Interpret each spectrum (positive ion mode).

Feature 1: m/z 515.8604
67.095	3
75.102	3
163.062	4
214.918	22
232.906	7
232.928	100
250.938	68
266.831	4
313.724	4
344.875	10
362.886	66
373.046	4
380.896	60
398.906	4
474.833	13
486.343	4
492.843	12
Likely inorganic or metal-containing ion. Estimated probability 0.80. Eluted at 1.7 min.

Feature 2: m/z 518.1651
70.066	7	C4H8N+
137.023	28	C7H5O3+
177.054	14	C10H9O3+
351.087	17	C20H15O6+
356.113	5	C19H18NO6+
363.086	6
368.113	100	C20H18NO6+
381.095	8
391.118	10	C23H19O6+
398.125	17	C21H20NO7+
405.096	26	C23H17O7+
419.113	6	C24H19O7+ loss of CH9NO4
422.124	72	C23H20NO7+ loss of C2H8O4
434.122	7	C24H20NO7+ loss of CH8O4
435.107	8	C24H19O8+ loss of CH9NO3
446.123	32	C25H20NO7+ loss of H8O4
447.107	30	C25H19O8+ loss of H9NO3
452.134	31	C24H22NO8+ loss of CH6O3
464.133	35	C25H22NO8+ loss of 3 H2O
465.118	9	C25H21O9+ loss of 2 H2O + NH3
482.145	70	C25H24NO9+ loss of 2 H2O
500.156	42	C25H26NO10+ loss of H2O
Ion C25H28NO11+, likely [M+H]+ of C25H27NO11; structure open. Estimated probability 0.86. Eluted at 1.9 min.

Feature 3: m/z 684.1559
82.904	5
109.029	5	C6H5O2+
153.919	4
162.055	74	C9H8NO2+
190.050	48	C10H8NO3+
208.060	28	C10H10NO4+
246.043	4
333.060	100
334.093	5	C16H16NO7+
336.367	5
359.029	11	C16H9NO9+•
429.087	9
667.272	4
Tentative composition C30H31NNaO16+. Another ion of the same compound would help confirm this. Estimated probability 0.55. Eluted at 1.9 min.

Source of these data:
Organism or sample type: Ctenodon viscidulus
Acquired on: Orbitrap Fusion
Study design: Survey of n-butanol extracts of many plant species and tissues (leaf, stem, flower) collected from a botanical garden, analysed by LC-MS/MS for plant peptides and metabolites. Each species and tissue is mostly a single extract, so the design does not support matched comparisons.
Setting: botanical garden, adult live plants
Title: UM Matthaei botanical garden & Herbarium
